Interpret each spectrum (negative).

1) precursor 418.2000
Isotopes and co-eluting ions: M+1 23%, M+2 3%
**MID-SIZE PEAKS [10-40%]** 163.0858 [C7H9N5-•],218.0948,226.0804,294.9048,310.1334,362.9335,378.8714
**BIG PEAKS [40-100%]** 190.0992 [C10H12N3O-],418.1995 [C22H24N7O2- precursor]
Call: Tentative composition C22H24N7O2-. A better scan would help confirm this. Confidence 0.84. Retention 5.3 min.

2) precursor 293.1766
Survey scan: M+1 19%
**SMALL PEAKS [0-10%]** 193.0818,237.1122
**MID-SIZE PEAKS [10-40%]** 188.9401,192.1158 [C12H16O2-•],206.9491,222.1570
**BIG PEAKS [40-100%]** 220.1465 [C14H20O2-•],221.1550 [C14H21O2- loss of C3H4O2],236.1058 [C13H16O4-•]
Call: Tentatively CC(C)(C)C1=CC(O)(CCC(=O)O)C=C(C(C)(C)C)C1=O or a related isomer (C17H26O4, [M-H]-). Confidence 0.50. Retention 5.3 min.
Possible structures for C17H26O4 [M-H]- (probability): CC(C)(C)C1=CC(O)(CCC(=O)O)C=C(C(C)(C)C)C1=O (43%) | 2-(3,5-ditert-butyl-4-hydroxyphenoxy)propanoic acid, CC(Oc1cc(C(C)(C)C)c(O)c(C(C)(C)C)c1)C(=O)O (10%) | none of these (47%)

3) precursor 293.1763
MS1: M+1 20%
**MID-SIZE PEAKS [10-40%]** 188.9414,214.8169,222.1592
**BIG PEAKS [40-100%]** 220.1470 [C14H20O2-•],221.1554 [C14H21O2- loss of C3H4O2],236.1065 [C13H16O4-•]
Call: Tentatively CC(C)(C)C1=CC(O)(CCC(=O)O)C=C(C(C)(C)C)C1=O or a related isomer (C17H26O4, [M-H]-). Confidence 0.50. Retention 5.3 min.
Possible structures for C17H26O4 [M-H]- (probability): CC(C)(C)C1=CC(O)(CCC(=O)O)C=C(C(C)(C)C)C1=O (43%) | 2-(3,5-ditert-butyl-4-hydroxyphenoxy)propanoic acid, CC(Oc1cc(C(C)(C)C)c(O)c(C(C)(C)C)c1)C(=O)O (10%) | none of these (47%)

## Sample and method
MS platform: Bruker timsTOF
Study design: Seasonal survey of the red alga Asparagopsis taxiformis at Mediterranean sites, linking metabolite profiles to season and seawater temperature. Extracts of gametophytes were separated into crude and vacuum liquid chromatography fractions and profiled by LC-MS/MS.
Run type: blank
Dataset: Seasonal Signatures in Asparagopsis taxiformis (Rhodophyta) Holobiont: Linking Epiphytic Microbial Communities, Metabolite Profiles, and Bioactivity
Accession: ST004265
